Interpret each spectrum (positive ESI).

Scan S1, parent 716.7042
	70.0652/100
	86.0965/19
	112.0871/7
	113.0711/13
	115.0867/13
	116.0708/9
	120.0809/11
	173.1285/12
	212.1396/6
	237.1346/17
Small ions: 173.1285 C8H17N2O2+, 120.0809 C8H10N+, 116.0708 C5H10NO2+, 115.0867 C5H11N2O+, 113.0711 C5H9N2O+, 112.0871 C5H10N3+, 86.0965 C5H12N+, 70.0652 C4H8N+. Possible markers: 86.0965 (leucine or isoleucine immonium), 70.0652 (proline immonium). Tentative formulas, best first: C49H91NNa+ (score 0.16, explains 34%). Observed at 251 s.

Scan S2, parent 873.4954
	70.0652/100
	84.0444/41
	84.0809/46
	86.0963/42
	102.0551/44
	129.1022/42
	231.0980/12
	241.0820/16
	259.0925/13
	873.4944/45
Small ions: 129.1022 C6H13N2O+, 102.0551 C4H8NO2+, 86.0963 C5H12N+, 84.0809 C5H10N+, 84.0444 C4H6NO+, 70.0652 C4H8N+. Possible markers: 86.0963 (leucine or isoleucine immonium), 84.0809 (lysine or pipecolate immonium), 84.0444 (glutamate or glutamine fragment). Observed at 255 s.

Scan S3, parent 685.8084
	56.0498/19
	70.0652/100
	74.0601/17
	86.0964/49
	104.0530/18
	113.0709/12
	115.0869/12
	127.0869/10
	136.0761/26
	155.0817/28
Small ions: 155.0817 C7H11N2O2+, 136.0761 C8H10NO+, 127.0869 C6H11N2O+, 115.0869 C5H11N2O+, 113.0709 C5H9N2O+, 86.0964 C5H12N+, 74.0601 C3H8NO+, 70.0652 C4H8N+, 56.0498 C3H6N+. Possible markers: 136.0761 (tyrosine immonium), 86.0964 (leucine or isoleucine immonium), 70.0652 (proline immonium). Observed at 256 s.

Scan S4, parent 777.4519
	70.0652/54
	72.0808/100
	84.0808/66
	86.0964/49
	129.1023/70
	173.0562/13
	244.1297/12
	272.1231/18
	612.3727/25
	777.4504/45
Small ions: 173.0562 C6H9N2O4+, 129.1023 C6H13N2O+, 86.0964 C5H12N+, 84.0808 C5H10N+, 72.0808 C4H10N+, 70.0652 C4H8N+. Possible markers: 86.0964 (leucine or isoleucine immonium), 84.0808 (lysine or pipecolate immonium), 70.0652 (proline immonium). Observed at 262 s.

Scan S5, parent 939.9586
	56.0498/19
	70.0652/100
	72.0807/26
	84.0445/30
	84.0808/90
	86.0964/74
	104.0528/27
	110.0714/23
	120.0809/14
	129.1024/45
Small ions: 129.1024 C6H13N2O+, 120.0809 C8H10N+, 110.0714 C5H8N3+, 86.0964 C5H12N+, 84.0808 C5H10N+, 84.0445 C4H6NO+, 72.0807 C4H10N+, 70.0652 C4H8N+, 56.0498 C3H6N+. Possible markers: 110.0714 (histidine immonium), 86.0964 (leucine or isoleucine immonium), 84.0808 (lysine or pipecolate immonium). Observed at 266 s.

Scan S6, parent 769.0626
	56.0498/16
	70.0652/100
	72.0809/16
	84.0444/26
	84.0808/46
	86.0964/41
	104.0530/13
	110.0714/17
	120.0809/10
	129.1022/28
Small ions: 129.1022 C6H13N2O+, 120.0809 C8H10N+, 110.0714 C5H8N3+, 86.0964 C5H12N+, 84.0808 C5H10N+, 84.0444 C4H6NO+, 72.0809 C4H10N+, 70.0652 C4H8N+, 56.0498 C3H6N+. Possible markers: 110.0714 (histidine immonium), 84.0808 (lysine or pipecolate immonium), 84.0444 (glutamate or glutamine fragment). Observed at 266 s.

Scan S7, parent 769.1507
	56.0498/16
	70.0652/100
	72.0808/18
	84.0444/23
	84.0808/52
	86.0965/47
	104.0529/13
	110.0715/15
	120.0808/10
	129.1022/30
Small ions: 129.1022 C6H13N2O+, 120.0808 C8H10N+, 110.0715 C5H8N3+, 86.0965 C5H12N+, 84.0808 C5H10N+, 84.0444 C4H6NO+, 72.0808 C4H10N+, 70.0652 C4H8N+, 56.0498 C3H6N+. Possible markers: 84.0808 (lysine or pipecolate immonium), 84.0444 (glutamate or glutamine fragment), 70.0652 (proline immonium). Observed at 266 s.

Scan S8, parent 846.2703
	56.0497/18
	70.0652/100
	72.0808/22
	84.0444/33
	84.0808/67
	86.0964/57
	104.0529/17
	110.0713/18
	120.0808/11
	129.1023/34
Small ions: 129.1023 C6H13N2O+, 120.0808 C8H10N+, 110.0713 C5H8N3+, 86.0964 C5H12N+, 84.0808 C5H10N+, 84.0444 C4H6NO+, 72.0808 C4H10N+, 70.0652 C4H8N+, 56.0497 C3H6N+. Possible markers: 110.0713 (histidine immonium), 86.0964 (leucine or isoleucine immonium), 84.0808 (lysine or pipecolate immonium). Observed at 267 s.

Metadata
Species: Homo sapiens
MS platform: Q Exactive
Clinical group: cystic fibrosis
Treatment: before Trikafta
Project: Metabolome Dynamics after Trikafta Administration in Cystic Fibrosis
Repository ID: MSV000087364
